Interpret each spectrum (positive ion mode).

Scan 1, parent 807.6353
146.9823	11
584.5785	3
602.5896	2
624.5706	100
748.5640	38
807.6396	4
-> A weak lead: SM 40:2;O2, C45H89N2O6P, [M+Na]+. tR 22.3 min.
Assigned peaks: 807.6396: precursor; 748.5640: C42H80NNaO6P+ (loss of C3H9N); 146.9823: C2H5NaO4P+

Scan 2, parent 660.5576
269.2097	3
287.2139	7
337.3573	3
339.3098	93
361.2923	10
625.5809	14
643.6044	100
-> Tentative composition C41H74NO5+. Some main peaks are unassigned, so the spectrum may be mixed. tR 22.3 min.

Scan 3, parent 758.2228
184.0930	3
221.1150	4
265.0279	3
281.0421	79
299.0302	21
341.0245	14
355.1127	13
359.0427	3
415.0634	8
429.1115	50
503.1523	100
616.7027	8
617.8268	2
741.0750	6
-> Reads as siloxane background ion. This scan alone may not settle the call. tR 22.7 min.

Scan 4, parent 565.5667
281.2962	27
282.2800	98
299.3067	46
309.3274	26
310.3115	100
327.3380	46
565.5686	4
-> Likely N-[2-(hexadecanoylamino)ethyl]octadecanamide, CCCCCCCCCCCCCCCCCC(=O)NCCNC(=O)CCCCCCCCCCCCCCC or a close isomer (C36H72N2O2, [M+H]+). Likely class: Fatty Acyls. tR 22.8 min.
Possible structures for C36H72N2O2 [M+H]+ (probability): 73% N-[2-(hexadecanoylamino)ethyl]octadecanamide, CCCCCCCCCCCCCCCCCC(=O)NCCNC(=O)CCCCCCCCCCCCCCC; 27% none of these
Assigned peaks: 565.5686: precursor; 327.3380: C20H43N2O+; 310.3115: C20H40NO+; 309.3274: C20H41N2+; 299.3067: C18H39N2O+; 282.2800: C18H36NO+; 281.2962: C18H37N2+

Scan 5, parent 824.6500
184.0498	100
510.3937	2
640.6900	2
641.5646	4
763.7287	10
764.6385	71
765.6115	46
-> Tentative composition C48H91NO7P+. This scan alone may not settle the call. tR 22.6 min.

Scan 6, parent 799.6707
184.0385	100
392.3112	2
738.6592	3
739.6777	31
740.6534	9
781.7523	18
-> Tentative composition C46H92N2O6P+. This scan alone may not settle the call. tR 23.0 min.

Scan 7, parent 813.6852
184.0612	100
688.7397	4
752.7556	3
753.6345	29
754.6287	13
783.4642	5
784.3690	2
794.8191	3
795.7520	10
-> Tentative composition C47H94N2O6P+. This scan alone may not settle the call. tR 22.7 min.

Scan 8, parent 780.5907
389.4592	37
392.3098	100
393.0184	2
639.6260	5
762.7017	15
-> Tentative composition C45H83NO7P+. tR 22.7 min.

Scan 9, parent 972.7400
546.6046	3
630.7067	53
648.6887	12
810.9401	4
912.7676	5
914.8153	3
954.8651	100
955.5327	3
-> Tentative composition C54H102NO13+. This scan alone may not settle the call. Some main peaks are unassigned, so the spectrum may be mixed. tR 23.0 min.

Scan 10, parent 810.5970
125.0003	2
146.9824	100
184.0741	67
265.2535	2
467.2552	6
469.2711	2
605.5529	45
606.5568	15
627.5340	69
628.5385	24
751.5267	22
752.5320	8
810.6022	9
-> Tentative composition C44H86NNaO8P+. This scan alone may not settle the call. tR 22.0 min.
Assigned peaks: 810.6022: precursor; 751.5267: C41H77NaO8P+ (loss of C3H9N); 605.5529: C39H73O4+; 467.2552: C23H41NaO6P+; 146.9824: C2H5NaO4P+

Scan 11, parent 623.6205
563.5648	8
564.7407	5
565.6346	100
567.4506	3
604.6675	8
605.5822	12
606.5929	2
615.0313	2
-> Reads as inorganic or metal-containing ion. tR 22.8 min.

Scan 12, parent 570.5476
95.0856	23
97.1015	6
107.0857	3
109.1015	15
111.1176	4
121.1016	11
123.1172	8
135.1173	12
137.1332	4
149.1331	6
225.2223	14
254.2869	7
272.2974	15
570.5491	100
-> By mass alone: 149.1331 C11H17+, 137.1332 C10H17+, 135.1173 C10H15+, 123.1172 C9H15+, 121.1016 C9H13+, 111.1176 C8H15+, 109.1015 C8H13+, 107.0857 C8H11+, 97.1015 C7H13+, 95.0856 C7H11+. tR 22.7 min.

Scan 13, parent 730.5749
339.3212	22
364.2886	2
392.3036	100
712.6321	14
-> The ion is C41H81NO7P+. This scan alone may not settle the call. tR 22.9 min.

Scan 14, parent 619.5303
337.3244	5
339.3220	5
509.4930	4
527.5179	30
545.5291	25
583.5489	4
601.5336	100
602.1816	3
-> Tentative composition C39H71O5+. This scan alone may not settle the call. Some main peaks are unassigned, so the spectrum may be mixed. tR 22.5 min.

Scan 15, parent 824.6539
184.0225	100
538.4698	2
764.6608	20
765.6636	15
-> Tentative composition C48H91NO7P+. This scan alone may not settle the call. tR 23.0 min.

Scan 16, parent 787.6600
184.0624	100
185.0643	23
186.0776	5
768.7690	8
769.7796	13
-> Tentative composition C45H90N2O6P+. The selected precursor is its M+2 isotope peak. tR 22.3 min.

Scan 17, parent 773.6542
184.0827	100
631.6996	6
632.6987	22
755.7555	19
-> Tentative composition C44H90N2O6P+. This scan alone may not settle the call. tR 22.4 min.

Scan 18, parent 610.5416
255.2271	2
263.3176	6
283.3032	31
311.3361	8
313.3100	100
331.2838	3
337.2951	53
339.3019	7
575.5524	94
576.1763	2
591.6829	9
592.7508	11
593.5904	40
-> Tentative composition C37H72NO5+. tR 22.4 min.

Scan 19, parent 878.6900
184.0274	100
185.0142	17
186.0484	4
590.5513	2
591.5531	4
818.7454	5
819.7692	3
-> Tentative composition C52H95NO7P+. The selected precursor is its M+2 isotope peak. tR 23.0 min.

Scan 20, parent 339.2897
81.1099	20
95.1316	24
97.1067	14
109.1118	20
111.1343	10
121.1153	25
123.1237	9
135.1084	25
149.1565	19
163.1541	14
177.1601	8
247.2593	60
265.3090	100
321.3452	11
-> Tentative composition C21H39O3+. This scan alone may not settle the call. Some main peaks are unassigned, so the spectrum may be mixed. tR 22.5 min.

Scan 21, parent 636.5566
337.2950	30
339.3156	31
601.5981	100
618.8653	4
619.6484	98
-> Tentative composition C39H74NO5+. This scan alone may not settle the call. Some main peaks are unassigned, so the spectrum may be mixed. tR 22.6 min.

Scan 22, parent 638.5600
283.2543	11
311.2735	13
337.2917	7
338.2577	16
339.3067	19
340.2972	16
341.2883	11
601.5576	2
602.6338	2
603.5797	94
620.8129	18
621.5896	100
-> Reads as inorganic or metal-containing ion. tR 22.5 min.

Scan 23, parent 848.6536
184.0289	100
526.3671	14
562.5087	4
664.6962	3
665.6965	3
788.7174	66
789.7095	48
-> The ion is C50H91NO7P+. This scan alone may not settle the call. tR 22.7 min.

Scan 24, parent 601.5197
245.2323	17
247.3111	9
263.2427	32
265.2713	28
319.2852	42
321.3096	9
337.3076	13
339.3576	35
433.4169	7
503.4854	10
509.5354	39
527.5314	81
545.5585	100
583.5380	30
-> Tentative composition C39H69O4+. Some main peaks are unassigned, so the spectrum may be mixed. tR 22.5 min.

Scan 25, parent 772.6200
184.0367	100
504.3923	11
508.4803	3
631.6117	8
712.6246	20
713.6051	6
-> Probably PC O-36:2, C44H86NO7P, as [M+H]+. tR 22.7 min.
Assigned peaks: 184.0367: C4H11NO5P+

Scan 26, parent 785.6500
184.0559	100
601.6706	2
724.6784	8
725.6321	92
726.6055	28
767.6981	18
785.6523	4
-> Tentative composition C45H90N2O6P+. tR 22.6 min.
Assigned peaks: 785.6523: precursor; 725.6321: C43H86N2O4P+ (loss of C2H4O2)

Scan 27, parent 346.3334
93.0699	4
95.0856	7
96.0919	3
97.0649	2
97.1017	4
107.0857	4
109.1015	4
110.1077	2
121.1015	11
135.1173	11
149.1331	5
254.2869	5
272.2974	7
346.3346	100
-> Candidate ion formulas, none certain: C20H44NO3+, score 0.23. By mass alone: 135.1173 C10H15+, 121.1015 C9H13+, 109.1015 C8H13+, 107.0857 C8H11+, 97.1017 C7H13+, 95.0856 C7H11+, 93.0699 C7H9+. tR 22.7 min.

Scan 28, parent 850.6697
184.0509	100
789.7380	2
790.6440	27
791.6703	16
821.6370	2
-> Tentative composition C50H93NO7P+. This scan alone may not settle the call. tR 23.0 min.
Assigned peaks: 791.6703: C49H92O5P+ (loss of CHNO2)

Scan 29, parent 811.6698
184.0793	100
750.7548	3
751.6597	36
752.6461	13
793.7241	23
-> Tentative composition C47H92N2O6P+. Some main peaks are unassigned, so the spectrum may be mixed. tR 22.4 min.

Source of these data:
Species: Homo sapiens
Instrument: LTQ Velos ETD
Run details: material: blood plasma; method: LC-MS/MS lipidomics, positive mode
Project: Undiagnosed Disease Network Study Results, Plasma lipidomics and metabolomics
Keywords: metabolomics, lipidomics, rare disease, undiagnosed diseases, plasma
